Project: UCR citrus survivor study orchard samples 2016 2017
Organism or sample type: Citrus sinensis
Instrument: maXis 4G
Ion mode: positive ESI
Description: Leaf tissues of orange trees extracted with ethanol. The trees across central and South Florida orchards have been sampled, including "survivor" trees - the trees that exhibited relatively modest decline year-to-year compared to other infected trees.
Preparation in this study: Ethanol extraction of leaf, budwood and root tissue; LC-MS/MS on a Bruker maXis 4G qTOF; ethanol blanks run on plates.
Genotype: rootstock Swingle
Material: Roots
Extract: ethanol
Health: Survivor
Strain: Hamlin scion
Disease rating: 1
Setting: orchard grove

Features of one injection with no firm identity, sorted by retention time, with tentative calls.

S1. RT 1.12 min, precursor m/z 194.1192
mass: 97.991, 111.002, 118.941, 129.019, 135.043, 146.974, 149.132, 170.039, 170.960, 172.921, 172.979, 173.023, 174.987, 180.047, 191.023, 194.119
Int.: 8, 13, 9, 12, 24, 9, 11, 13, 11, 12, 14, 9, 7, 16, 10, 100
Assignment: Tentative composition C11H16NO2+. A better scan would help confirm this.

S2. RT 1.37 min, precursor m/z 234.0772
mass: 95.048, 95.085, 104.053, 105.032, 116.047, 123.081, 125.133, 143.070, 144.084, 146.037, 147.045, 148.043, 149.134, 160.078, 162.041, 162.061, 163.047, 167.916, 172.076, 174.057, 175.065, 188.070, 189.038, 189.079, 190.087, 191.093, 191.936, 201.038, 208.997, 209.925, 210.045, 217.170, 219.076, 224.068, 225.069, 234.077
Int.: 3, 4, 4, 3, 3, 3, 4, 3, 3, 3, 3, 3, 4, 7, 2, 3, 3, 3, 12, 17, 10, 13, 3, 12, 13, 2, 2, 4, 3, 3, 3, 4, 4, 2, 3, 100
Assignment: Tentative composition C12H12NO4+.

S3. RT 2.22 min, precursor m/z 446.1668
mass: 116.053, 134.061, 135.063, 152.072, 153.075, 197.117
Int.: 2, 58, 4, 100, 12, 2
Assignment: Composition C19H28NO11+; not identified further. A better scan would help confirm this.
